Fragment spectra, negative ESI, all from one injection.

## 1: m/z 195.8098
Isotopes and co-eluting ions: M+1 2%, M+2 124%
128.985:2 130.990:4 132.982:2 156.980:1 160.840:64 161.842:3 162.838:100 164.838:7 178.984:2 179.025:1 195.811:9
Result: Likely inorganic or metal-containing ion. (p = 0.80). RT 521 s. Collision energy 13.2.

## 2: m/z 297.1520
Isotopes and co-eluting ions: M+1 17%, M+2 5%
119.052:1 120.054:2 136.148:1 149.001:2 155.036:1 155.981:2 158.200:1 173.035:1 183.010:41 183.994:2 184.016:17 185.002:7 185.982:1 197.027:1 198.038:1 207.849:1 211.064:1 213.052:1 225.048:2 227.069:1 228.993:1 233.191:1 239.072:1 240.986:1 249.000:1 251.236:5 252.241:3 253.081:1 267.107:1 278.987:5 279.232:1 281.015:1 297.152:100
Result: Ion C16H25O3S-, likely [M-H]- of C16H26O3S; structure open. Class: Benzene and substituted derivatives. A better scan would help confirm this. (p = 0.93). RT 530 s. Collision energy 21.
Peaks: 183.010 C8H7O3S- | 297.152 C16H25O3S- (precursor)

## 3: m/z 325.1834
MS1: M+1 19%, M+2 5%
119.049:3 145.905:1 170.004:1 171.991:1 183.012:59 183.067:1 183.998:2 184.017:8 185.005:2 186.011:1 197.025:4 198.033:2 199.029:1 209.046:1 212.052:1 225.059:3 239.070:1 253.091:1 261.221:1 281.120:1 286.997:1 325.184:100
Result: Ion C18H29O3S-, likely [M-H]- of C18H30O3S; structure open. A better scan would help confirm this. (p = 0.79). RT 517 s. Collision energy 24.
Peaks: 119.049 C8H7O- | 183.012 C8H7O3S- | 325.184 C18H29O3S- (precursor)

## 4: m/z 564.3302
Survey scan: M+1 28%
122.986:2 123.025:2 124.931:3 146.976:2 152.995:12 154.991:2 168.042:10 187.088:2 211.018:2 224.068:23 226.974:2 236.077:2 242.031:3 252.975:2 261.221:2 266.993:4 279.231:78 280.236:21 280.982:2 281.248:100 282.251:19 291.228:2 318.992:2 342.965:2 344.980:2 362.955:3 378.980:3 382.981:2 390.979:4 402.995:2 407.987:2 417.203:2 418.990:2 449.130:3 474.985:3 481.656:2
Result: Tentatively the lipid LPC 18:2 (C26H50NO7P, [M+HCOO]-). A better scan would help confirm this. (p = 0.60). RT 535 s. Collision energy 43.
Peaks: 152.995 C3H6O5P- | 168.042 C4H11NO4P- | 224.068 C7H15NO5P- | 279.231 C18H31O2- | 281.248 C18H33O2-

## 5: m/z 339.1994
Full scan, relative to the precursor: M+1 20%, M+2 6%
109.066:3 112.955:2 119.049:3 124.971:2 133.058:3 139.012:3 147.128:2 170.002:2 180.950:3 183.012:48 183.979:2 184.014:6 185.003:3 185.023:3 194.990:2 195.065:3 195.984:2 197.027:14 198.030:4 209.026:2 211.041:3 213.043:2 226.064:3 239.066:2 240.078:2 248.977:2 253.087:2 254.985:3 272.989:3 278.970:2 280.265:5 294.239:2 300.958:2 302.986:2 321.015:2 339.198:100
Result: Ranked ion formulas (unconfirmed): C19H31O3S- 0.11. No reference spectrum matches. RT 525 s. Collision energy 25.

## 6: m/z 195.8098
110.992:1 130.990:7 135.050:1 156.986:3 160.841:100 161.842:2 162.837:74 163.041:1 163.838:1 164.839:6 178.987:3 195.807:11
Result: Likely inorganic or metal-containing ion. (p = 0.80). RT 531 s. Collision energy 13.2.

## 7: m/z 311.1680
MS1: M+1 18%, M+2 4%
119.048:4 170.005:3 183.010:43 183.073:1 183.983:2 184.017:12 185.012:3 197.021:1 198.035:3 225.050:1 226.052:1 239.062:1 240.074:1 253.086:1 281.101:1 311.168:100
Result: Ranked ion formulas (unconfirmed): C17H27O3S- 0.09. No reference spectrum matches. RT 520 s. Collision energy 22.

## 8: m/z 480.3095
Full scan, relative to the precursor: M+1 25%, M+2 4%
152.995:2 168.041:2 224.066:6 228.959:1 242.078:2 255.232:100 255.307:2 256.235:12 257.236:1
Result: Ion C23H47NO7P-, likely [M-H]- of C23H48NO7P; structure open. Class: Glycerophospholipids. (p = 0.99). RT 520 s. Collision energy 36.
Chance of each structure for C23H48NO7P [M-H]-: CCCCCCCCCCCCCCCC(=O)OCC(O)COP(=O)(O)OCCN(C)C 0.30 | something else 0.70
Peaks: 224.066 C7H15NO5P- | 255.232 C16H31O2-

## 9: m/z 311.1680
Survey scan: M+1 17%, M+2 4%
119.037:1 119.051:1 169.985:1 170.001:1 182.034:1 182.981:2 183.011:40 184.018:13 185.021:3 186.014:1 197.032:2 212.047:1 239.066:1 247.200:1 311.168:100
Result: Ion C17H27O3S-, likely [M-H]- of C17H28O3S; structure open. Class: Benzene and substituted derivatives. A better scan would help confirm this. (p = 0.93). RT 530 s. Collision energy 22.
Chance of each structure for C17H28O3S [M-H]-: 4-undecan-3-ylbenzenesulfonic acid, CCCCCCCCC(CC)c1ccc(S(=O)(=O)O)cc1 0.13 | 4-undecan-2-ylbenzenesulfonic acid, CCCCCCCCCC(C)c1ccc(S(=O)(=O)O)cc1 0.07 | C11-LAS, CCCCCCC(CCCC)c1ccc(S(=O)(=O)O)cc1 0.03 | something else 0.77
Peaks: 183.011 C8H7O3S- | 184.018 C8H8O3S-• | 311.168 C17H27O3S- (precursor)

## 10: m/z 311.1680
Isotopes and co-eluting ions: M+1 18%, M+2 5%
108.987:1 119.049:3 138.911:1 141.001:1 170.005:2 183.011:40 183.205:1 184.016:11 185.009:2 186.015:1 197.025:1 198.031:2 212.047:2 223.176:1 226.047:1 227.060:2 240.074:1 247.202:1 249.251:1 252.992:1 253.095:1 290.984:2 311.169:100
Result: Ranked ion formulas (unconfirmed): C17H27O3S- 0.08. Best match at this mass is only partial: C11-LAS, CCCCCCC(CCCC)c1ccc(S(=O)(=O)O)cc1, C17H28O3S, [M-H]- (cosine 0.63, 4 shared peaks). RT 541 s. Collision energy 22.

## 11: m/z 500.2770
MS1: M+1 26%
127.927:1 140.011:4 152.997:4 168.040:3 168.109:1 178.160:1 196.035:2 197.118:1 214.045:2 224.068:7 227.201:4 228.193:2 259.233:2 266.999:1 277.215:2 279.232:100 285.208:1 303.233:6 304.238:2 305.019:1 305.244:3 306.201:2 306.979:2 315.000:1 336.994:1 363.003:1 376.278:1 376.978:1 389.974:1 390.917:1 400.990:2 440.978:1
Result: Ranked ion formulas (unconfirmed): C24H42N3O6S- 0.10. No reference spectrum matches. RT 525 s. Collision energy 38.

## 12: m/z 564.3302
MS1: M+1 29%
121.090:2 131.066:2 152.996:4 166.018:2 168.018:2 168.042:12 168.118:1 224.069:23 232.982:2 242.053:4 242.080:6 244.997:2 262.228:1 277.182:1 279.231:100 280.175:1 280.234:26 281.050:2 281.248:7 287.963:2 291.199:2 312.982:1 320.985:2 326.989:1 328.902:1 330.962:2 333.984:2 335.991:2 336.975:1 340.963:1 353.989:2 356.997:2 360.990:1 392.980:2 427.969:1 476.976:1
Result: Tentatively the lipid LPC 18:2 (C26H50NO7P, [M+HCOO]-). (p = 0.52). RT 524 s. Collision energy 43.
Peaks: 168.042 C4H11NO4P- | 242.080 C14H12NO3- | 279.231 C18H31O2- | 281.248 C18H33O2-

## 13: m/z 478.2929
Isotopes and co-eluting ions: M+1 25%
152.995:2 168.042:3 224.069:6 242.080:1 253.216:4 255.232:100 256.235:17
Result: Tentatively the lipid LPE 18:1 (C23H46NO7P, [M-H]-). (p = 0.50). RT 521 s. Collision energy 35.8.
Peaks: 255.232 C16H31O2-

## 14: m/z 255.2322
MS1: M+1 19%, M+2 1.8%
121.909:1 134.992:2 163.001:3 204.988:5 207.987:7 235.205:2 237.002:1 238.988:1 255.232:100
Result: Best ion formula, uncertain: C16H31O2-. A better scan would help confirm this. RT 528 s. Collision energy 18.

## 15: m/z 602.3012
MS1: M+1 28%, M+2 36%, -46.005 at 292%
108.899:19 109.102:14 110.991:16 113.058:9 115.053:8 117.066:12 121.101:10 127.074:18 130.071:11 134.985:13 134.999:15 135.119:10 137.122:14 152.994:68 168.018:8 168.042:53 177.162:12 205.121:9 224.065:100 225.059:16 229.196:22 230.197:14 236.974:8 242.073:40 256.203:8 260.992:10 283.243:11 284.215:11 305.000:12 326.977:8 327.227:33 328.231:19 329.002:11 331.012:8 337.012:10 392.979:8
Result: No confident formula. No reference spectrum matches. RT 523 s. Collision energy 46.

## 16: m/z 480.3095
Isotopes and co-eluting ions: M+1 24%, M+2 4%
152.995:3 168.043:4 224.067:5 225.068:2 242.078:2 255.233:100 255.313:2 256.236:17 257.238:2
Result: Best ion formula, uncertain: C23H47NO7P-. A better scan would help confirm this. RT 530 s. Collision energy 36.

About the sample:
Source: Homo sapiens
Mass spectrometer: Agilent 6550 QTOF
Preparation in this study: Chloroform-methanol (2:1) extraction split into aqueous and organic fractions, reconstituted in methanol-water with reserpine internal standard; HILIC and RPLC on Agilent 6550 Q-TOF, positive and negative ionization.
Clinical group: unexplained infertility
Material: follicular fluid
Method: RPLC negative mode
Sample metadata: fertility status: UI; sample source: Follicular fluid
Dataset: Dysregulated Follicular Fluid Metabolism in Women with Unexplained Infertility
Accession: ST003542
